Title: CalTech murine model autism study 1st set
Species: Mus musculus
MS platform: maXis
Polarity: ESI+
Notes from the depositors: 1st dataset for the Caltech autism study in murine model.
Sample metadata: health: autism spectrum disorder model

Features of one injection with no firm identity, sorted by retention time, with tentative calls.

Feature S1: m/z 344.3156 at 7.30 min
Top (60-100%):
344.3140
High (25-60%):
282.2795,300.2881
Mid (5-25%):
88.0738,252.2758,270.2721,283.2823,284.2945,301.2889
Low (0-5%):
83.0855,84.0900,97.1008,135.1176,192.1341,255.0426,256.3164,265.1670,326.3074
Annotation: Ion formula C20H42NO3+; adduct and structure open. A better scan would help confirm this. Confidence 0.97.
Annotated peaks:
  m/z 344.3140 C20H42NO3+ precursor
  m/z 300.2881 C18H38NO2+ (loss of C2H4O)
  m/z 284.2945 C18H38NO+ (loss of C2H4O2)
  m/z 282.2795 C18H36NO+ (loss of C2H6O2)
  m/z 97.1008 C7H13+
  m/z 83.0855 C6H11+

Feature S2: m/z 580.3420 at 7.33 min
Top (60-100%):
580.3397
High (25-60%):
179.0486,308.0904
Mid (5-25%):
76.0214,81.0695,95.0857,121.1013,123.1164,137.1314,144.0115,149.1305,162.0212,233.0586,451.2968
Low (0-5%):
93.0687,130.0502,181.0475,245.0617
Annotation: Tentatively CC(C)=CCCC(C)=CCCC(C)=CCCC(C)=CCSCC(NC(=O)CCC(N)C(=O)O)C(=O)NCC(=O)O or a related isomer (C30H49N3O6S, [M+H]+). Confidence 0.65.
Chance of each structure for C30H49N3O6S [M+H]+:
  0.65 CC(C)=CCCC(C)=CCCC(C)=CCCC(C)=CCSCC(NC(=O)CCC(N)C(=O)O)C(=O)NCC(=O)O
  0.09 CC(C)=CCCC(C)=CCCC(C)=CCCC(C)=CCNC(CCC(=O)NC(CS)C(=O)NCC(=O)O)C(=O)O
  0.26 other
Annotated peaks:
  m/z 580.3397 C30H50N3O6S+ precursor
  m/z 451.2968 C25H43N2O3S+
  m/z 245.0617 C14H13O2S+
  m/z 162.0212 C5H8NO3S+
  m/z 144.0115 C5H6NO2S+
  m/z 137.1314 C10H17+
  m/z 130.0502 C5H8NO3+
  m/z 123.1164 C9H15+
  m/z 121.1013 C9H13+
  m/z 95.0857 C7H11+
  m/z 93.0687 C7H9+
  m/z 81.0695 C6H9+
  m/z 76.0214 C2H6NS+

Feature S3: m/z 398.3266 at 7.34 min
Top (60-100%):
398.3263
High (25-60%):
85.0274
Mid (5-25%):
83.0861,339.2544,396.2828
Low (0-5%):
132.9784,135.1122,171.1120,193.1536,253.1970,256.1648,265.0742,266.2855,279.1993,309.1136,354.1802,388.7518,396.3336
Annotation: Best ion formula, uncertain: C23H44NO4+.

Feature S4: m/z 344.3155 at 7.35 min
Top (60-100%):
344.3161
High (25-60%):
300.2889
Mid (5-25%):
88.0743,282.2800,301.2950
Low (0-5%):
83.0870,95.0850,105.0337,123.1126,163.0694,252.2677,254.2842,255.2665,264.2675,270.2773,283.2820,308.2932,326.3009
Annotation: Likely formula C20H41NO3 ([M+H]+, ion C20H42NO3+). Confidence 0.72.
Annotated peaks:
  m/z 344.3161 C20H42NO3+ precursor
  m/z 300.2889 C18H38NO2+ (loss of C2H4O)
  m/z 270.2773 C17H36NO+ (loss of C3H6O2)
  m/z 264.2675 C18H34N+ (loss of C2H8O3)
  m/z 254.2842 C17H36N+ (loss of C3H6O3)
  m/z 252.2677 C17H34N+ (loss of C3H8O3)

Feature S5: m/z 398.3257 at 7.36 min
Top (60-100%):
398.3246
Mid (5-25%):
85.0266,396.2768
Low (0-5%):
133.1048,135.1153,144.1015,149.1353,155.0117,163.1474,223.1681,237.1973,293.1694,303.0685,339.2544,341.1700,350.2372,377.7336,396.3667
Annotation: Best ion formula, uncertain: C23H44NO4+.

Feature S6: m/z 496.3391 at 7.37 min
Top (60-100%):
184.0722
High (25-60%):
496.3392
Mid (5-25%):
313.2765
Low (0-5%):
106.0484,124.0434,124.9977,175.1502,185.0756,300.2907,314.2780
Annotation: Ion formula C24H51NO7P+; adduct and structure open. A better scan would help confirm this. Confidence 0.98.
Annotated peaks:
  m/z 496.3392 C24H51NO7P+ precursor
  m/z 313.2765 C22H35N+•
  m/z 184.0722 C5H15NO4P+

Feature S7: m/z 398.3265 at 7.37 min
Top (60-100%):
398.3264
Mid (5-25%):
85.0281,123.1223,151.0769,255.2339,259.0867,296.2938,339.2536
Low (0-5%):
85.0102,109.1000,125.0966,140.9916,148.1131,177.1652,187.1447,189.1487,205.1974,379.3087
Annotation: Best ion formula, uncertain: C23H44NO4+. A better scan would help confirm this.

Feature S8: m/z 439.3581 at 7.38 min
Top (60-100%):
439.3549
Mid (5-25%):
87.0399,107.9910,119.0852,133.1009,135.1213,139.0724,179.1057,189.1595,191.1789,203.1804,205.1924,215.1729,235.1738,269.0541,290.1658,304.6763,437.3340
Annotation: Ion formula C30H47O2+; adduct and structure open. A better scan would help confirm this.

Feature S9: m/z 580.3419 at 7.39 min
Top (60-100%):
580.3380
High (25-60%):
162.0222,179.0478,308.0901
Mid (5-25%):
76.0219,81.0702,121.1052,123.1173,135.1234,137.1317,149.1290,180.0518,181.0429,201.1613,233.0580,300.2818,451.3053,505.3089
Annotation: Tentatively CC(C)=CCCC(C)=CCCC(C)=CCCC(C)=CCSCC(NC(=O)CCC(N)C(=O)O)C(=O)NCC(=O)O or a related isomer (C30H49N3O6S, [M+H]+). A better scan would help confirm this. Confidence 0.59.
Chance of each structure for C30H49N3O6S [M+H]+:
  0.59 CC(C)=CCCC(C)=CCCC(C)=CCCC(C)=CCSCC(NC(=O)CCC(N)C(=O)O)C(=O)NCC(=O)O
  0.08 CC(C)=CCCC(C)=CCCC(C)=CCCC(C)=CCNC(CCC(=O)NC(CS)C(=O)NCC(=O)O)C(=O)O
  0.33 other
Annotated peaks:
  m/z 580.3380 C30H50N3O6S+ precursor
  m/z 505.3089 C28H45N2O4S+ (loss of C2H5NO2)
  m/z 181.0429 C8H9N2OS+
  m/z 162.0222 C5H8NO3S+
  m/z 149.1290 C6H17N2O2+
  m/z 137.1317 C10H17+
  m/z 123.1173 C9H15+
  m/z 81.0702 C6H9+
  m/z 76.0219 C2H6NS+

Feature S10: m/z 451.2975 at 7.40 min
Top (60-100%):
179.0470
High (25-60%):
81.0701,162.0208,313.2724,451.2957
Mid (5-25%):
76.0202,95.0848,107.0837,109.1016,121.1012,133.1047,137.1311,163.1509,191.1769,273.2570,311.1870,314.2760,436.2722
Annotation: By mass alone: 121.1012 C9H13+, 109.1016 C8H13+, 95.0848 C7H11+, 81.0701 C6H9+.

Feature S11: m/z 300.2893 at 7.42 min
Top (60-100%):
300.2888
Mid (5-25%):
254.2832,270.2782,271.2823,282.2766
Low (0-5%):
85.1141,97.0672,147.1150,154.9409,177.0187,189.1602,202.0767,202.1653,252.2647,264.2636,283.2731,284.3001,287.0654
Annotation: Likely formula C18H37NO2 ([M+H]+, ion C18H38NO2+).

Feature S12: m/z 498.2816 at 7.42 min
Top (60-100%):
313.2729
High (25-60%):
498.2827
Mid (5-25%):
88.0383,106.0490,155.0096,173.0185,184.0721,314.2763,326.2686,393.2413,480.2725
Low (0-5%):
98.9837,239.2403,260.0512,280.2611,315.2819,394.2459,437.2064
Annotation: Likely the lipid LPS 16:0 (C22H44NO9P, [M+H]+). Confidence 0.74.
Annotated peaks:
  m/z 498.2827 C22H45NO9P+ precursor
  m/z 480.2725 C22H43NO8P+ (loss of H2O)
  m/z 326.2686 C19H36NO3+
  m/z 313.2729 C19H37O3+
  m/z 184.0721 C5H15NO4P+
  m/z 155.0096 C3H8O5P+
  m/z 106.0490 C3H8NO3+
  m/z 88.0383 C3H6NO2+

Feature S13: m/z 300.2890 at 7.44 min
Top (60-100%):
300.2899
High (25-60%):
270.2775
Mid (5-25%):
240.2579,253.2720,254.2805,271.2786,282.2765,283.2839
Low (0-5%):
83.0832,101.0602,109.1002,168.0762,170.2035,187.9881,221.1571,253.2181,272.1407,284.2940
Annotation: Likely formula C18H37NO2 ([M+H]+, ion C18H38NO2+).

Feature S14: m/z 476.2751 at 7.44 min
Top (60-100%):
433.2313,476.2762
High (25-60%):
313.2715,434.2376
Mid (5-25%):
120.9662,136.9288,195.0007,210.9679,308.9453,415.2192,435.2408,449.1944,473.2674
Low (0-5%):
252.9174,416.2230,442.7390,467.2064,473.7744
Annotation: Ranked ion formulas (unconfirmed): C21H44NNaO7P+, score 0.16. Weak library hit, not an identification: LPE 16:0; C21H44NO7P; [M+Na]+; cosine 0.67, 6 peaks.

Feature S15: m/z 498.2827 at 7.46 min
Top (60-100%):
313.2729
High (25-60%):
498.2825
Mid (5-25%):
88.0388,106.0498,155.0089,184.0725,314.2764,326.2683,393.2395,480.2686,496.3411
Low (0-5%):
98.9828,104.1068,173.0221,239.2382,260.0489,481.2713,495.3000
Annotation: Tentatively the lipid LPS 16:0 (C22H44NO9P, [M+H]+). Confidence 0.65.
Annotated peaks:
  m/z 498.2825 C22H45NO9P+ precursor
  m/z 480.2686 C22H43NO8P+ (loss of H2O)
  m/z 393.2395 C19H38O6P+
  m/z 326.2683 C19H36NO3+
  m/z 313.2729 C19H37O3+
  m/z 184.0725 C5H15NO4P+
  m/z 106.0498 C3H8NO3+
  m/z 104.1068 C5H14NO+
  m/z 88.0388 C3H6NO2+

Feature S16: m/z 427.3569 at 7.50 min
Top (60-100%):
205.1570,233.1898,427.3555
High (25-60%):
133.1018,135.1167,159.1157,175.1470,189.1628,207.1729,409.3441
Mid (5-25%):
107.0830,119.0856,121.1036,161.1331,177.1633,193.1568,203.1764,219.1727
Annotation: Ion formula C29H47O2+; adduct and structure open. A better scan would help confirm this.

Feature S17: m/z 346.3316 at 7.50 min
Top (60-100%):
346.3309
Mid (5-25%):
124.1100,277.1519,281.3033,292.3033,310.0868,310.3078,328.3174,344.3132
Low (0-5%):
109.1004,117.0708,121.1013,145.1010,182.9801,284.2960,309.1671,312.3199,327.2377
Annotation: Best ion formula, uncertain: C20H44NO3+.

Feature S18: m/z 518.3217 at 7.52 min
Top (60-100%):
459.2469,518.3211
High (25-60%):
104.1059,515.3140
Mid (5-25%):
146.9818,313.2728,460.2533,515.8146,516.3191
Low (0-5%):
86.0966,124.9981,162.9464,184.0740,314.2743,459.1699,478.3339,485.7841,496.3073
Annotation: Likely the lipid LPC 16:0 (C24H50NO7P, [M+Na]+). Confidence 0.88.
Annotated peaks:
  m/z 518.3211 C24H50NNaO7P+ precursor
  m/z 459.2469 C21H41NaO7P+ (loss of C3H9N)
  m/z 313.2728 C19H37O3+
  m/z 146.9818 C2H5NaO4P+
  m/z 104.1059 C5H14NO+
  m/z 86.0966 C5H12N+

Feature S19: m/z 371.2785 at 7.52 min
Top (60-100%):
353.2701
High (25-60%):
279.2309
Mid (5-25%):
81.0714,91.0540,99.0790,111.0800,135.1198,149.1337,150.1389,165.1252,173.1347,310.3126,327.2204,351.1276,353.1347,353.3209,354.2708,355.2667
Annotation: Ion formula C21H39O5+; adduct and structure open. A better scan would help confirm this.

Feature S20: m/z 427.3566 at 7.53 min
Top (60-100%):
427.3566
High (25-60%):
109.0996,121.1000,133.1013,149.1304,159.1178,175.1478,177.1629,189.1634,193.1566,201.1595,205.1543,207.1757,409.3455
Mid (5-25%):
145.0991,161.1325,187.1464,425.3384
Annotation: Ion formula C29H47O2+; adduct and structure open. A better scan would help confirm this.

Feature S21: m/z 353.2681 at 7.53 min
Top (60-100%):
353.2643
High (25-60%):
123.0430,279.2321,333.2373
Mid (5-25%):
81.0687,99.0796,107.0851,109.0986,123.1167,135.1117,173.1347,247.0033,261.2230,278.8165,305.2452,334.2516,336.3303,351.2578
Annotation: By mass alone: 135.1117 C5H15N2O2+, 123.1167 C9H15+, 107.0851 C8H11+.

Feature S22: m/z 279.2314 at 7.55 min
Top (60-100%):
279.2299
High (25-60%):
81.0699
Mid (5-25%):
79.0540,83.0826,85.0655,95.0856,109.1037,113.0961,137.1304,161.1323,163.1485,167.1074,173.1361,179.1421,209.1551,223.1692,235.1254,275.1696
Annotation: Likely the lipid FA 18:3 (C18H30O2, [M+H]+).

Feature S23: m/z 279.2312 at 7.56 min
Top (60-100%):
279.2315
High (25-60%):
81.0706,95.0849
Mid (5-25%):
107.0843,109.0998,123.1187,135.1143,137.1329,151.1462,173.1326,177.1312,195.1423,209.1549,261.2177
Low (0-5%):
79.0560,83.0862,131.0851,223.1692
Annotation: Ion formula C18H31O2+; adduct and structure open. A better scan would help confirm this. Confidence 0.98.
Annotated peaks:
  m/z 279.2315 C18H31O2+ precursor
  m/z 223.1692 C14H23O2+ (loss of C4H8)
  m/z 137.1329 C10H17+
  m/z 131.0851 C10H11+
  m/z 107.0843 C8H11+
  m/z 95.0849 C7H11+
  m/z 83.0862 C6H11+
  m/z 81.0706 C6H9+

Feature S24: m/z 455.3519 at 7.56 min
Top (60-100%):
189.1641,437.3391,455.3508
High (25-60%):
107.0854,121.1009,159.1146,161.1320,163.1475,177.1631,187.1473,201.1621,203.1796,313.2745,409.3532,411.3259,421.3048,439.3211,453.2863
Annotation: Likely formula C30H46O3 ([M+H]+, ion C30H47O3+). Confidence 0.85.
Annotated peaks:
  m/z 455.3508 C30H47O3+ precursor
  m/z 439.3211 C29H43O3+ (loss of CH4)
  m/z 437.3391 C30H45O2+ (loss of H2O)
  m/z 411.3259 C28H43O2+ (loss of C2H4O)
  m/z 203.1796 C15H23+
  m/z 189.1641 C14H21+
  m/z 187.1473 C14H19+
  m/z 177.1631 C13H21+
  m/z 163.1475 C12H19+
  m/z 161.1320 C12H17+
  m/z 121.1009 C9H13+
  m/z 107.0854 C8H11+

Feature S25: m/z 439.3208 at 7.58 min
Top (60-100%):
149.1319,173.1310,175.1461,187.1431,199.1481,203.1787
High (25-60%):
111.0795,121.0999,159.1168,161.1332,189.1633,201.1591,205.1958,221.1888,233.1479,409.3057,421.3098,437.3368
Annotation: Precursor loses H2O to 421.3098. By mass alone: 159.1168 C12H15+, 149.1319 C11H17+.
